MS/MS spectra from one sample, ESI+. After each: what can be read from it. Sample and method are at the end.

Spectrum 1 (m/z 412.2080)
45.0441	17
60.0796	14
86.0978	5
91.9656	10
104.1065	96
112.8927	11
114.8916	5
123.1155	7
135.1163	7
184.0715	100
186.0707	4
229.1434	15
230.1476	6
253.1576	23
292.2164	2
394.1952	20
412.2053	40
Ion formula C17H35NO8P+; adduct and structure open. A better scan would help confirm this. Retention time: 455 s.

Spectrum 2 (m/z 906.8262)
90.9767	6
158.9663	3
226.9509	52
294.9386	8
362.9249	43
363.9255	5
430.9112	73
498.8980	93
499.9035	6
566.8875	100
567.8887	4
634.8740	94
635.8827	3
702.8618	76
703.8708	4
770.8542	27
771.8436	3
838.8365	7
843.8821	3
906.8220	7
Likely salt cluster ion: C13H13O26Na14+. Retention time: 532 s.

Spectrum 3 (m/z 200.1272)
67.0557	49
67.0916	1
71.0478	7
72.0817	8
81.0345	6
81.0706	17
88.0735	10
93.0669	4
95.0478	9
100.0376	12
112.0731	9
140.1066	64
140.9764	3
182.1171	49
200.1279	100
Tentative composition C10H18NO3+. A better scan would help confirm this. Retention time: 456 s.
Peak assignments: m/z 200.1279 precursor; m/z 182.1171 C10H16NO2+ loss of H2O; m/z 140.1066 C8H14NO+ loss of C2H4O2; m/z 81.0706 C6H9+ loss of C4H9NO3; m/z 81.0345 C5H5O+ loss of C5H13NO2; m/z 72.0817 C4H10N+ loss of C6H8O3

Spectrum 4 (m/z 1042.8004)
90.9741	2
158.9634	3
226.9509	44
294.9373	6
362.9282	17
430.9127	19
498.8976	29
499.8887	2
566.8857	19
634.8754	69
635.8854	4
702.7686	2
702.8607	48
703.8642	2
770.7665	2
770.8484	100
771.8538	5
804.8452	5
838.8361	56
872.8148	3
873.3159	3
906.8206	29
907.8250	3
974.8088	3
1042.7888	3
Likely salt cluster ion: C15H13O28F3Na15+. Retention time: 539 s.

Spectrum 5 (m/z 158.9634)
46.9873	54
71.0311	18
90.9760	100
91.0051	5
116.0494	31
Reads as inorganic or metal-containing ion. Retention time: 521 s.

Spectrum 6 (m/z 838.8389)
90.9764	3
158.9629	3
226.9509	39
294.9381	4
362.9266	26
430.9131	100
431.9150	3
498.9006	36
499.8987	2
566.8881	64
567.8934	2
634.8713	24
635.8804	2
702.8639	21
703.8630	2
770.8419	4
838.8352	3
Likely salt cluster ion: C12H8O20F6Na11+. Retention time: 531 s.

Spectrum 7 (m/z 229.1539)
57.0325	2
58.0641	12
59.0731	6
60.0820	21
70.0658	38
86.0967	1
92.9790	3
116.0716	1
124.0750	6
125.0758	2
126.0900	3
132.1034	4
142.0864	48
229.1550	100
Tentatively Tmap, CC(C(=O)N1CCCC1C(=O)[O-])[N+](C)(C)C (C11H21N2O3, [M]+). Likely class: Carboxylic acids and derivatives. Retention time: 512 s.
Peak assignments: m/z 229.1550 precursor; m/z 142.0864 C7H12NO2+ loss of C4H9NO; m/z 124.0750 C7H10NO+ loss of C4H11NO2; m/z 70.0658 C4H8N+ loss of C7H13NO3; m/z 58.0641 C3H8N+ loss of C8H13NO3
Structure candidates for C11H20N2O3 [M]+, most likely first: Tmap, CC(C(=O)N1CCCC1C(=O)[O-])[N+](C)(C)C 0.69; something else 0.31

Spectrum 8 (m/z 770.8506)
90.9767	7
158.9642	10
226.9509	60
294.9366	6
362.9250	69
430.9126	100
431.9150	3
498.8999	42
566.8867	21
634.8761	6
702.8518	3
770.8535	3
Likely salt cluster ion: C11H7O18F6Na10+. Retention time: 531 s.

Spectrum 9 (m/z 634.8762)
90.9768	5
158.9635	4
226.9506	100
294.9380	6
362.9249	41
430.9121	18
Reads as inorganic or metal-containing ion. Retention time: 527 s.

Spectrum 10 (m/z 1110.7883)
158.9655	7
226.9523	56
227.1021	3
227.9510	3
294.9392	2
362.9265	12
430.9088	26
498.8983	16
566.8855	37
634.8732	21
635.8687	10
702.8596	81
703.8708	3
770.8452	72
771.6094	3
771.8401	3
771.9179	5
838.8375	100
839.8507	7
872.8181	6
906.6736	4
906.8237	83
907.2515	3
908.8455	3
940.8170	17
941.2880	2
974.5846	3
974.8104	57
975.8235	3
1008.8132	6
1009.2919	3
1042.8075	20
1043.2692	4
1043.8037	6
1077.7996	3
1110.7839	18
Likely salt cluster ion: C16H12O28F6Na15+. Retention time: 539 s.

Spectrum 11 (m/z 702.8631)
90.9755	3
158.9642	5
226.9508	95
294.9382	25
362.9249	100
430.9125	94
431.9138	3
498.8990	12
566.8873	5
Likely salt cluster ion: C10H10O20Na11+. Retention time: 529 s.

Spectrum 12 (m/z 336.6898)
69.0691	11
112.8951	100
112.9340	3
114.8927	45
Reads as inorganic or metal-containing ion. Retention time: 487 s.

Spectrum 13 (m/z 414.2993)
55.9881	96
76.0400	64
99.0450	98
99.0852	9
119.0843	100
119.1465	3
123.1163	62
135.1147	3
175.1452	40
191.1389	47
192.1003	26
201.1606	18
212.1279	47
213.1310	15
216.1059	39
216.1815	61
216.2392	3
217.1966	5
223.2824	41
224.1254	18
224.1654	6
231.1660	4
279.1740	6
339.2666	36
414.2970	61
Tentative composition C26H40NO3+. Retention time: 460 s.

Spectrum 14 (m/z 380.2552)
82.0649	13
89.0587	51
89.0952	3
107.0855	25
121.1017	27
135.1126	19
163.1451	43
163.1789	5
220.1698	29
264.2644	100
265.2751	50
Ion formula C18H39NO5P+; adduct and structure open. Retention time: 483 s.

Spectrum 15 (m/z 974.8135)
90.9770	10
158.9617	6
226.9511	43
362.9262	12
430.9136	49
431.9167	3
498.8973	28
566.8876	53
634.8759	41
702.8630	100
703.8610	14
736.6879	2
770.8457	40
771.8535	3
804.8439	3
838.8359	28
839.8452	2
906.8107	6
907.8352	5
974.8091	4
Likely salt cluster ion: C14H14O28Na15+. Retention time: 535 s.

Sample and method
Sample origin: Homo sapiens
Instrument: 6545 Q-TOF LC/MS
Data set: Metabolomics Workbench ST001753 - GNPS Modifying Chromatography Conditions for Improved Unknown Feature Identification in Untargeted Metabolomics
Tags: GNPS
